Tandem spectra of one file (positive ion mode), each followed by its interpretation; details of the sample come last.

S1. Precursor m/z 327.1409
98.9842	999
133.0858	230	C6H13O3+ (C8H11NaO4 lost)
137.0457	70
174.9920	188
177.1114	46	C8H17O4+ (C6H7NaO3 lost)
187.1439	64
Interpretation: Best ion formula, uncertain: C14H24NaO7+. The call may need more than this one scan. tR 223 s.

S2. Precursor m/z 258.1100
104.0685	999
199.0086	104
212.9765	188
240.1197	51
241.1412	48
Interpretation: The ion is C8H21NO6P+. A better scan would help confirm this. tR 227 s.

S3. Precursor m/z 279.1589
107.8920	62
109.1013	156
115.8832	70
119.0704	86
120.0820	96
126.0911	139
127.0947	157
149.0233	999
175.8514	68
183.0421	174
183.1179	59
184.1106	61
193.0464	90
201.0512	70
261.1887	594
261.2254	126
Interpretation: Best ion formula, uncertain: C16H23O4+. tR 229 s.

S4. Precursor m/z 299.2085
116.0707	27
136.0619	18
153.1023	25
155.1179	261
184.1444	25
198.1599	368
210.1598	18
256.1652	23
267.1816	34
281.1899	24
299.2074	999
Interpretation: Low-mass fragments fit 155.1179 C8H15N2O+, 153.1023 C8H13N2O+, 116.0707 C5H10NO2+. tR 235 s.

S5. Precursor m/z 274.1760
128.0198	276
147.0677	143	C9H9NO+•
173.0827	999	C11H11NO+•
231.1057	66
242.1139	191
Interpretation: Best ion formula, uncertain: C12H24N3O4+. A better scan would help confirm this. tR 243 s.

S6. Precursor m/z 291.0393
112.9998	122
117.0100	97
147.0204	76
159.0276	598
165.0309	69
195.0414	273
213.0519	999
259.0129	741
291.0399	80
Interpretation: Likely metal adduct ion. tR 246 s.

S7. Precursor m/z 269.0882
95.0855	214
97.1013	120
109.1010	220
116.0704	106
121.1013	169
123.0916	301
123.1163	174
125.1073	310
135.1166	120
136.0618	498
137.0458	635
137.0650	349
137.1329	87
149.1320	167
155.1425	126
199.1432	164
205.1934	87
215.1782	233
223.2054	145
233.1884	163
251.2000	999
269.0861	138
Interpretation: Neutral losses: C5H8O4 to 137.0458. Low-mass fragments fit 137.0458 C5H5N4O+, 136.0618 C5H6N5+, 125.1073 C7H13N2+, 123.0916 C7H11N2+, 121.1013 C9H13+, 116.0704 C5H10NO2+, 95.0855 C7H11+. Commonly read as 136.0618 (protonated adenine), though other structures fit. tR 248 s.

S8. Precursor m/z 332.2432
103.0389	87	C4H7O3+
135.1168	51	C10H15+ (C7H19NO5 lost)
136.1196	35
144.1019	50	C7H14NO2+ (C10H20O3 lost)
145.0494	350	C6H9O4+ (C11H25NO lost)
145.1052	32
146.0527	119
153.1272	121	C10H17O+ (C7H17NO4 lost)
154.1309	79
171.1378	25	C10H19O2+ (C7H15NO3 lost)
172.1412	18
255.1588	129	C14H23O4+ (C3H11NO lost)
256.1624	211
273.1696	74	C14H25O5+ (C3H9N lost)
274.1729	129
332.2431	999	C17H34NO5+ (precursor)
Interpretation: Tentatively the lipid CAR 10:0;O (C17H33NO5, [M+H]+). tR 260 s.

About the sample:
Organism: Mus musculus
Instrument: LTQ Orbitrap Velos
Method: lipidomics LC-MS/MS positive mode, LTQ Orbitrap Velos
Time: 2 days
Material: lung
Title: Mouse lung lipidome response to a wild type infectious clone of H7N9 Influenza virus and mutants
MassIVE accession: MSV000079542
